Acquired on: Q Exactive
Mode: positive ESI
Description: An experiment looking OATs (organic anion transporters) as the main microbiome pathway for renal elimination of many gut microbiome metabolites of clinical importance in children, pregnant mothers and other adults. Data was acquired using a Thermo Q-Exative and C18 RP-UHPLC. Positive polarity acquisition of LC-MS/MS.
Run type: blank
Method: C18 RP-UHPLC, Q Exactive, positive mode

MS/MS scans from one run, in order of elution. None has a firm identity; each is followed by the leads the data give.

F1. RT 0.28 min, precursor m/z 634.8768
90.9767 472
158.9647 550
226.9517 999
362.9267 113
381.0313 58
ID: Reads as inorganic or metal-containing ion. Estimated probability 0.80.

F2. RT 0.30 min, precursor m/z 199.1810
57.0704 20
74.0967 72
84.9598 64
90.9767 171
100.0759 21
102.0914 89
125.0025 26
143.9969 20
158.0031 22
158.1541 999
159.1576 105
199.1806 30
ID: Tentative composition C11H23N2O+. Estimated probability 0.89.
Peak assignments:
- 74.0967 = C4H12N+ (C7H11NO lost)
- 102.0914 = C5H12NO+ (C6H11N lost)
- 158.1541 = C9H20NO+ (C2H3N lost)
- 199.1806 = C11H23N2O+ (precursor)

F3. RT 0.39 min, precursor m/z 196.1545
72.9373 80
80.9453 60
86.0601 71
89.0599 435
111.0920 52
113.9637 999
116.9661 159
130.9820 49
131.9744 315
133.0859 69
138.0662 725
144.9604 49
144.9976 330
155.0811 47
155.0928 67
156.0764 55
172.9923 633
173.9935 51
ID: Tentative composition C8H22NO4+. The call may need more than this one scan.

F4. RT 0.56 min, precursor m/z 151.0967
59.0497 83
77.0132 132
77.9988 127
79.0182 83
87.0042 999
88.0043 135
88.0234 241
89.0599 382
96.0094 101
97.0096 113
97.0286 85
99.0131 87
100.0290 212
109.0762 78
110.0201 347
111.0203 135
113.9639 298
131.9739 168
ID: Tentative composition C6H15O4+. Much of the strong signal is not assigned to this ion.

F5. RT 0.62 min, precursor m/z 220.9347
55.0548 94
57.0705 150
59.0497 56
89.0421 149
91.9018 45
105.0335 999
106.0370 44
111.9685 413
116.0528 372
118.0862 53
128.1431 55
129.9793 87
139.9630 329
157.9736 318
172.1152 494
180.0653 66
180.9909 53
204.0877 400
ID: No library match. No formula scored well.

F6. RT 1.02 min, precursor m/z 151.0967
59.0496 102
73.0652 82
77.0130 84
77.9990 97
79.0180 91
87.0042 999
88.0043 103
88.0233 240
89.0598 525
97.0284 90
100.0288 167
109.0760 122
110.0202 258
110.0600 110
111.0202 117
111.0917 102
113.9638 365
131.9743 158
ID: Tentative composition C6H15O4+. Much of the strong signal is not assigned to this ion.

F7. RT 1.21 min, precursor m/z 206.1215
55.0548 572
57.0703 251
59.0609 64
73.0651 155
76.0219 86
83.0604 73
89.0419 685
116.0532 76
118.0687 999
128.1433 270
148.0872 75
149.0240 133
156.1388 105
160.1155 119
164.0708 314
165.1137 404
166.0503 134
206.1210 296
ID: Tentative composition C9H20NO2S+. The call may need more than this one scan. Estimated probability 0.71.
Peak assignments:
- 55.0548 = C4H7+ (C5H13NO2S lost)
- 57.0703 = C4H9+ (C5H11NO2S lost)
- 73.0651 = C4H9O+ (C5H11NOS lost)
- 76.0219 = C2H6NS+ (C7H14O2 lost)
- 89.0419 = C4H9S+ (C5H11NO2 lost)
- 116.0532 = C5H10NS+ (C4H10O2 lost)
- 118.0687 = C5H12NS+ (C4H8O2 lost)
- 128.1433 = C8H18N+ (CH2O2S lost)
- 156.1388 = C9H18NO+ (H2OS lost)
- 160.1155 = C8H18NS+ (CH2O2 lost)
- 206.1210 = C9H20NO2S+ (precursor)

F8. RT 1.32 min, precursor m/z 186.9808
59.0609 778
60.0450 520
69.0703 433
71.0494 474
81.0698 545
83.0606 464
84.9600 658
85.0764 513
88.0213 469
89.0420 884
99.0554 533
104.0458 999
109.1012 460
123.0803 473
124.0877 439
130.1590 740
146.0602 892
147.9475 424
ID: Reads as inorganic or metal-containing ion. A better scan would help confirm this. Estimated probability 0.78.
